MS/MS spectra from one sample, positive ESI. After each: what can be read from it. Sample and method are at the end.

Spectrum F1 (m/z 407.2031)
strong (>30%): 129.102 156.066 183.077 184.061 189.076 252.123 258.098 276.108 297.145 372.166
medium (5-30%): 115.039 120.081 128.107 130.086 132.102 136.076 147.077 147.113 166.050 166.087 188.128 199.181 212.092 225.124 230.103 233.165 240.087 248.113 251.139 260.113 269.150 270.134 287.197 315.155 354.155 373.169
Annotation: Precursor loses H2O + NH3 to 372.166. Candidate ion formulas, none certain: C17H31N2O9+ (94% of fragment height). Assuming C17H31N2O9+: main product ions: 372.166 C17H26NO8+, 354.155 C17H24NO7+, 315.155 C14H23N2O6+, 297.145 C14H21N2O5+, 287.197 C14H27N2O4+, 276.108 C11H18NO7+, 270.134 C13H20NO5+, 269.150 C13H21N2O4+, 260.113 C11H18NO6+, 258.098 C11H16NO6+, 248.113 C10H18NO6+, 233.165 C14H21N2O+, 230.103 C10H16NO5+, 225.124 C11H17N2O3+, 212.092 C10H14NO4+, 199.181 C11H23N2O+, 189.076 C8H13O5+, 188.128 C9H18NO3+, 184.061 C8H10NO4+, 183.077 C8H11N2O3+, 166.087 C9H12NO2+, 166.050 C8H8NO3+, 156.066 C7H10NO3+, 147.113 C6H15N2O2+, 147.077 C5H11N2O3+, 136.076 C8H10NO+, 132.102 C6H14NO2+, 130.086 C6H12NO2+, 128.107 C7H14NO+, 115.039 C5H7O3+. RT = 2.6 min

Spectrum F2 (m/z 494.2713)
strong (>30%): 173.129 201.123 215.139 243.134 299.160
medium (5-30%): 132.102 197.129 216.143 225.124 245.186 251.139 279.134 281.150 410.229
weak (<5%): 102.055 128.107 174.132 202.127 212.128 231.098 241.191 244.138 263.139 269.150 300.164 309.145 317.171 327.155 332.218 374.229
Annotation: Likely formula C21H39N3O10 ([M+H]+, ion C21H40N3O10+). RT = 2.6 min.
Peaks:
102.055 = C4H8NO2+
132.102 = C6H14NO2+
173.129 = C8H17N2O2+
197.129 = C10H17N2O2+
201.123 = C9H17N2O3+
215.139 = C10H19N2O3+
225.124 = C11H17N2O3+
231.098 = C9H15N2O5+
241.191 = C13H25N2O2+
243.134 = C11H19N2O4+
245.186 = C12H25N2O3+
251.139 = C13H19N2O3+
299.160 = C14H23N2O5+ (loss of C7H17NO5)
317.171 = C14H25N2O6+ (loss of C7H15NO4)
410.229 = C20H32N3O6+ (loss of CH8O4)

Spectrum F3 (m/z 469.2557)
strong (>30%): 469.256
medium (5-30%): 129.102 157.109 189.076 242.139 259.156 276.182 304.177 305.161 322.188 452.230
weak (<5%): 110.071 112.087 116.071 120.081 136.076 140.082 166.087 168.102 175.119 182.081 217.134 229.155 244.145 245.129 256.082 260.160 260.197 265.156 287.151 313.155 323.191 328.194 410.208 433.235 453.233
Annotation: Tentatively Arg-Phe-Phe, NC(N)=NCCCC(N)C(=O)NC(Cc1ccccc1)C(=O)NC(Cc1ccccc1)C(=O)O or a related isomer (C24H32N6O4, [M+H]+). Class: Polypeptides. RT = 2.6 min.
Peaks:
110.071 = C5H8N3+
112.087 = C5H10N3+
116.071 = C5H10NO2+
136.076 = C8H10NO+
140.082 = C6H10N3O+
157.109 = C6H13N4O+
166.087 = C9H12NO2+
168.102 = C9H14NO2+
175.119 = C6H15N4O2+
182.081 = C9H12NO3+
217.134 = C13H17N2O+
229.155 = C11H21N2O3+
242.139 = C12H20NO4+
244.145 = C14H18N3O+
245.129 = C14H17N2O2+
259.156 = C14H19N4O+
260.197 = C12H26N3O3+
265.156 = C14H21N2O3+
276.182 = C14H22N5O+ (loss of C10H11NO3)
287.151 = C15H19N4O2+ (loss of C9H14N2O2)
304.177 = C15H22N5O2+ (loss of C9H11NO2)
305.161 = C15H21N4O3+ (loss of C9H12N2O)
313.155 = C18H21N2O3+ (loss of C6H12N4O)
322.188 = C15H24N5O3+ (loss of C9H9NO)
410.208 = C23H28N3O4+ (loss of CH5N3)
433.235 = C24H29N6O2+ (loss of 2 H2O)
452.230 = C24H30N5O4+ (loss of NH3)
469.256 = C24H33N6O4+ (precursor)
Ranked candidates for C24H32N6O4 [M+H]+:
Arg-Phe-Phe, NC(N)=NCCCC(N)C(=O)NC(Cc1ccccc1)C(=O)NC(Cc1ccccc1)C(=O)O 0.39
Phe-Arg-Phe, NC(N)=NCCCC(NC(=O)C(N)Cc1ccccc1)C(=O)NC(Cc1ccccc1)C(=O)O 0.05
something else 0.56

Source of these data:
Mass spectrometer: Q Exactive
Study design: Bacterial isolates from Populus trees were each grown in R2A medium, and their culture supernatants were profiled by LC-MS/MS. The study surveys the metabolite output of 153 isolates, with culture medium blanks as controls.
Run details: extract: methanol-water (1:1); run type: medium control; method: C18 reverse phase, positive mode, Q Exactive
Project: Populus trees 153 microbial isolates
MassIVE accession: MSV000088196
